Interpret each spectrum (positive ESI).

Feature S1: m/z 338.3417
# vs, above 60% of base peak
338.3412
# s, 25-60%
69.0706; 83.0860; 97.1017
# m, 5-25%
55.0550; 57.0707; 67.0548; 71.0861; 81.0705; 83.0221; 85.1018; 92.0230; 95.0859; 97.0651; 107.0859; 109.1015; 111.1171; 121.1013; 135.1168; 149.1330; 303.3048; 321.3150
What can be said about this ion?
Ion C22H44NO+, likely [M+H]+ of C22H43NO; structure open. Class: Fatty Acyls. It comes off at 5.8 min.
Assigned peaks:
- 338.3412: C22H44NO+ precursor
- 303.3048: C22H39+ loss of H2O + NH3
- 149.1330: C11H17+
- 135.1168: C10H15+
- 121.1013: C9H13+
- 111.1171: C8H15+
- 109.1015: C8H13+
- 107.0859: C8H11+
- 97.1017: C7H13+
- 97.0651: C6H9O+
- 95.0859: C7H11+
- 85.1018: C6H13+
- 83.0860: C6H11+
- 81.0705: C6H9+
- 71.0861: C5H11+
- 69.0706: C5H9+
- 67.0548: C5H7+
- 57.0707: C4H9+
- 55.0550: C4H7+

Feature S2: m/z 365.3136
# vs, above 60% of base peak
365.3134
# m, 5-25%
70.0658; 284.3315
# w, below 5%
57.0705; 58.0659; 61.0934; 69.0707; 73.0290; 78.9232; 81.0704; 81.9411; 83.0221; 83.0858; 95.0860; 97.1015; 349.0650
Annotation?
Small ions: 97.1015 C7H13+, 95.0860 C7H11+, 83.0858 C6H11+, 81.0704 C6H9+, 73.0290 C3H5O2+, 70.0658 C4H8N+, 57.0705 C4H9+. It comes off at 5.8 min.

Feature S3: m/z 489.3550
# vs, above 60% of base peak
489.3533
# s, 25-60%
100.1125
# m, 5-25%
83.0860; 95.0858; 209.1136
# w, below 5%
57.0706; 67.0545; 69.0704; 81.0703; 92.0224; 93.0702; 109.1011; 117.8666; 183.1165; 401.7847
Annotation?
Small ions: 109.1011 C8H13+, 100.1125 C6H14N+, 95.0858 C7H11+, 93.0702 C7H9+, 83.0860 C6H11+, 81.0703 C6H9+, 69.0704 C5H9+, 67.0545 C5H7+. It comes off at 5.9 min.

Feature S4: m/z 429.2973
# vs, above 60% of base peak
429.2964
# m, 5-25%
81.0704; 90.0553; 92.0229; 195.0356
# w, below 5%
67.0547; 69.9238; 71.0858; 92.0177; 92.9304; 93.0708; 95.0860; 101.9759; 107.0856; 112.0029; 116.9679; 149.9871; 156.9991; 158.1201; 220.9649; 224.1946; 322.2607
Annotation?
Ion formula C25H42NaO4+; adduct and structure open. Another ion of the same compound would help confirm this. It comes off at 5.9 min.

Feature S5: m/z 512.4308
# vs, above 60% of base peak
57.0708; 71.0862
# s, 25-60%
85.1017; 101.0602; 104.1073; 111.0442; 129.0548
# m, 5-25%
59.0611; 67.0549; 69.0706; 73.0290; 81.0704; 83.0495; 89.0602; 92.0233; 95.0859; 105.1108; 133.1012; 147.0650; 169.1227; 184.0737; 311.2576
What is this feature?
Small ions: 169.1227 C10H17O2+, 133.1012 C10H13+, 129.0548 C6H9O3+, 111.0442 C6H7O2+, 104.1073 C5H14NO+, 101.0602 C5H9O2+, 95.0859 C7H11+, 89.0602 C4H9O2+, 85.1017 C6H13+, 83.0495 C5H7O+, 81.0704 C6H9+, 73.0290 C3H5O2+, 71.0862 C5H11+, 69.0706 C5H9+, 67.0549 C5H7+. It comes off at 5.9 min.

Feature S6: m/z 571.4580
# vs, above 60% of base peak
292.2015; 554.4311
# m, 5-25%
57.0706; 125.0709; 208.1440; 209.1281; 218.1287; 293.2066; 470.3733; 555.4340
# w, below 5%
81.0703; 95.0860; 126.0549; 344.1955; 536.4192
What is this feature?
Best ion formula, uncertain: C34H59N4O3+. It comes off at 5.9 min.

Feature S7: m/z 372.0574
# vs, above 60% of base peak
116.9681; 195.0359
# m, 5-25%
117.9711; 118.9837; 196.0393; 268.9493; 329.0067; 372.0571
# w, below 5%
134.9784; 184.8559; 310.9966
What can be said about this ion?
Tentative formulas, best first: C16H16FKN3O2S+ (68% of fragment height). It comes off at 5.9 min.

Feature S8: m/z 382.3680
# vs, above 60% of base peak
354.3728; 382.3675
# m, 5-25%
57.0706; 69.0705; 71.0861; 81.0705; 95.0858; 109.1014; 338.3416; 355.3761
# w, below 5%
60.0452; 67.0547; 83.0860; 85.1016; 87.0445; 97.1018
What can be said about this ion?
Ion formula C24H48NO2+; adduct and structure open. It comes off at 5.9 min.

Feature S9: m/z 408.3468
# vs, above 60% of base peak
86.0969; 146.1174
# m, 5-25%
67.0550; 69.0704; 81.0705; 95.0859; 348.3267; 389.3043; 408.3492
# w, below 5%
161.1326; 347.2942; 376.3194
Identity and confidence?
Ion C25H46NO3+, likely [M+H]+ of C25H45NO3; structure open. Class: Carboxylic acids and derivatives. It comes off at 5.9 min.
Assigned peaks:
- 408.3492: C25H46NO3+ precursor
- 348.3267: C23H42NO+ loss of C2H4O2
- 161.1326: C12H17+
- 146.1174: C7H16NO2+
- 95.0859: C7H11+
- 86.0969: C5H12N+
- 81.0705: C6H9+
- 69.0704: C5H9+
- 67.0550: C5H7+

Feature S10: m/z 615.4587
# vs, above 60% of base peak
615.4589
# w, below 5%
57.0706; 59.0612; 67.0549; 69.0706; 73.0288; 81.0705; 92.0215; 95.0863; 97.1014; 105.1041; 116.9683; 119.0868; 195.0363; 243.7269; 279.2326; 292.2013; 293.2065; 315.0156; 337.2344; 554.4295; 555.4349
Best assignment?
Best ion formula, uncertain: C36H64NaO6+. It comes off at 5.9 min.

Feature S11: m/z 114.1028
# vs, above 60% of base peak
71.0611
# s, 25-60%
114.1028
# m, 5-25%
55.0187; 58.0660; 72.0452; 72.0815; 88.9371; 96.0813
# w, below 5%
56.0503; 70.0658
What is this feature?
Ion C5H12N3+, likely [M+H]+ of C5H11N3; structure open. It comes off at 5.9 min.
Assigned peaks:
- 114.1028: C5H12N3+ precursor
- 72.0815: C4H10N+ loss of CH2N2
- 71.0611: C3H7N2+ loss of C2H5N
- 70.0658: C4H8N+ loss of CH4N2
- 58.0660: C3H8N+ loss of C2H4N2

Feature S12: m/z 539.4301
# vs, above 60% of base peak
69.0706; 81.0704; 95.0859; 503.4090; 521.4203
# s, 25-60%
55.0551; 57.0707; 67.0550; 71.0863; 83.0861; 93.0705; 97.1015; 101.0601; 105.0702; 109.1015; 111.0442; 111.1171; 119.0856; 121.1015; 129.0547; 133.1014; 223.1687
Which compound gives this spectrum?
Losses from the precursor: H2O to 521.4203. Small ions: 133.1014 C10H13+, 129.0547 C6H9O3+, 121.1015 C9H13+, 119.0856 C9H11+, 111.1171 C8H15+, 111.0442 C6H7O2+, 109.1015 C8H13+, 105.0702 C8H9+, 101.0601 C5H9O2+, 97.1015 C7H13+, 95.0859 C7H11+, 93.0705 C7H9+, 83.0861 C6H11+, 81.0704 C6H9+, 69.0706 C5H9+. It comes off at 5.9 min.

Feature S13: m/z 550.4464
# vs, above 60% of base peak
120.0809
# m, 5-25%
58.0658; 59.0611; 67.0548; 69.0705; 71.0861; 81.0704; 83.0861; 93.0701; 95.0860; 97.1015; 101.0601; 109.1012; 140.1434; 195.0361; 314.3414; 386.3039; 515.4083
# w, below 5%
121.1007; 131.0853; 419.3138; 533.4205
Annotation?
Tentative formulas, best first: C33H60NO5+ (72% of fragment height). Under C33H60NO5+: fragments: 533.4205 C33H57O5+, 131.0853 C10H11+, 121.1007 C9H13+, 109.1012 C8H13+, 101.0601 C5H9O2+, 97.1015 C7H13+, 95.0860 C7H11+, 93.0701 C7H9+, 83.0861 C6H11+, 81.0704 C6H9+, 71.0861 C5H11+, 69.0705 C5H9+, 67.0548 C5H7+. It comes off at 5.9 min.

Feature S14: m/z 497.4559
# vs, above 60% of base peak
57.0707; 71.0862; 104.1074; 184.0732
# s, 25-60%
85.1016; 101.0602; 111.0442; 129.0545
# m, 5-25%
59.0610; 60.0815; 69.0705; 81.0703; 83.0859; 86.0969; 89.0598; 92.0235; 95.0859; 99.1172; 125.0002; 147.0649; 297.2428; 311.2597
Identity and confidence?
Small ions: 129.0545 C6H9O3+, 111.0442 C6H7O2+, 104.1074 C5H14NO+, 101.0602 C5H9O2+, 99.1172 C7H15+, 95.0859 C7H11+, 89.0598 C4H9O2+, 86.0969 C5H12N+, 85.1016 C6H13+, 83.0859 C6H11+, 81.0703 C6H9+, 71.0862 C5H11+, 69.0705 C5H9+, 59.0610 C2H7N2+. It comes off at 5.9 min.

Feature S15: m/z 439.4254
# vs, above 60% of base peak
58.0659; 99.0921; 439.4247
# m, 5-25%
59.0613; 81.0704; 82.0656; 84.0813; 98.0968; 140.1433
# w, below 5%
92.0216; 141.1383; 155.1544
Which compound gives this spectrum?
Best ion formula, uncertain: C27H55N2O2+. It comes off at 5.9 min.
Assigned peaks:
- 439.4247: C27H55N2O2+ precursor
- 155.1544: C9H19N2+
- 141.1383: C8H17N2+
- 140.1433: C9H18N+
- 99.0921: C5H11N2+
- 98.0968: C6H12N+
- 84.0813: C5H10N+
- 82.0656: C5H8N+
- 81.0704: C6H9+
- 59.0613: C2H7N2+
- 58.0659: C3H8N+

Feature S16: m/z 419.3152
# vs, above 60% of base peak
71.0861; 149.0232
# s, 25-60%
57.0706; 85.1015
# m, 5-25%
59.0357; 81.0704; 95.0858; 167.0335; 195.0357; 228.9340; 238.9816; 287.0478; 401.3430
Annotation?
Ion C26H43O4+, likely [M+H]+ of C26H42O4; structure open. Class: Benzene and substituted derivatives. It comes off at 5.9 min.
Structure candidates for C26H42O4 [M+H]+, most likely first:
- Diisononyl phthalate, CC(C)CCCCCCOC(=O)c1ccccc1C(=O)OCCCCCCC(C)C 30%
- Bis(3,5,5-trimethylhexyl) phthalate, CC(CCOC(=O)c1ccccc1C(=O)OCCC(C)CC(C)(C)C)CC(C)(C)C 5%
- bis(2,4-dimethylheptyl) benzene-1,2-dicarboxylate, CCCC(C)CC(C)COC(=O)c1ccccc1C(=O)OCC(C)CC(C)CCC 3%
- none of these 62%
Assigned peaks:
- 167.0335: C8H7O4+
- 149.0232: C8H5O3+
- 95.0858: C7H11+
- 85.1015: C6H13+
- 81.0704: C6H9+
- 71.0861: C5H11+
- 57.0706: C4H9+

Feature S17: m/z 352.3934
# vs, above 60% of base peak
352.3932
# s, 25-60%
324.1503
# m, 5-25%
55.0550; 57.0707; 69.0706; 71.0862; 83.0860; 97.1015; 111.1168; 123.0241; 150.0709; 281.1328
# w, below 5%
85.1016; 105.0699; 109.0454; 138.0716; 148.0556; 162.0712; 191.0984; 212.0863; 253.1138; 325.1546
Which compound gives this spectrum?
Best ion formula, uncertain: C24H50N+. It comes off at 5.9 min.

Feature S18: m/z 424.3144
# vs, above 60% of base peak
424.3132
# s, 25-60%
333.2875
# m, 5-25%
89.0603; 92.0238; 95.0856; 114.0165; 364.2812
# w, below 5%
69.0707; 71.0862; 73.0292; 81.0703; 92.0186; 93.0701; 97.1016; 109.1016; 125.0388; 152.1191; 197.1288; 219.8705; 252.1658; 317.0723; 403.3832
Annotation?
Small ions: 152.1191 C8H14N3+, 109.1016 C8H13+, 97.1016 C7H13+, 95.0856 C7H11+, 93.0701 C7H9+, 89.0603 C4H9O2+, 81.0703 C6H9+, 71.0862 C5H11+. It comes off at 5.9 min.

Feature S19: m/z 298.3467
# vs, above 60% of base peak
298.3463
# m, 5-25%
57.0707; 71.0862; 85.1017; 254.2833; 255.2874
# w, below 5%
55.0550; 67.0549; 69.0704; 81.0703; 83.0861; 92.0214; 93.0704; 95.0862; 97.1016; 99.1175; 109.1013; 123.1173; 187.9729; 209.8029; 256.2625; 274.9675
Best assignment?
Ion formula C20H44N+; adduct and structure open. It comes off at 6.0 min.
Assigned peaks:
- 298.3463: C20H44N+ precursor
- 99.1175: C7H15+
- 97.1016: C7H13+
- 85.1017: C6H13+
- 83.0861: C6H11+
- 71.0862: C5H11+
- 69.0704: C5H9+
- 57.0707: C4H9+
- 55.0550: C4H7+

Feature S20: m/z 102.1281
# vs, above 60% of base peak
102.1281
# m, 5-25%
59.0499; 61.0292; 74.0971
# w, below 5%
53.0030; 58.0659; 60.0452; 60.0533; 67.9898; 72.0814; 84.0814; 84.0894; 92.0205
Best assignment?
Best ion formula, uncertain: C6H16N+. It comes off at 6.0 min.

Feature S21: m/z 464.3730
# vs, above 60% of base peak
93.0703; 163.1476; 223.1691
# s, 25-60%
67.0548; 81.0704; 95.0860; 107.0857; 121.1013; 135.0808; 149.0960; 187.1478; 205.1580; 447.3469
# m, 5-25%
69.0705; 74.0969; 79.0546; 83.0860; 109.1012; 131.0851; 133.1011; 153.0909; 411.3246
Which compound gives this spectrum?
Best ion formula, uncertain: C28H50NO4+. It comes off at 6.0 min.
Assigned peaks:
- 447.3469: C28H47O4+ loss of NH3
- 223.1691: C14H23O2+
- 187.1478: C14H19+
- 163.1476: C12H19+
- 153.0909: C9H13O2+
- 149.0960: C10H13O+
- 135.0808: C9H11O+
- 133.1011: C10H13+
- 131.0851: C10H11+
- 121.1013: C9H13+
- 109.1012: C8H13+
- 107.0857: C8H11+
- 95.0860: C7H11+
- 93.0703: C7H9+
- 83.0860: C6H11+
- 81.0704: C6H9+
- 79.0546: C6H7+
- 74.0969: C4H12N+
- 69.0705: C5H9+
- 67.0548: C5H7+

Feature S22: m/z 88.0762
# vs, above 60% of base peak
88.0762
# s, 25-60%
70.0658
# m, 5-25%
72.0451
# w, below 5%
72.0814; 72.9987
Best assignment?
Ion C4H10NO+, likely [M+H]+ of C4H9NO; structure open. It comes off at 6.0 min.
Assigned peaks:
- 88.0762: C4H10NO+ precursor
- 72.0451: C3H6NO+ loss of CH4
- 70.0658: C4H8N+ loss of H2O

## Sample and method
Sample origin: Homo sapiens
Acquired on: Q-Exactive MS
Study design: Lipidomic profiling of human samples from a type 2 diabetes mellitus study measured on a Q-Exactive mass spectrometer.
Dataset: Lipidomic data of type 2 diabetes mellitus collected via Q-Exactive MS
Keywords: metabolomics
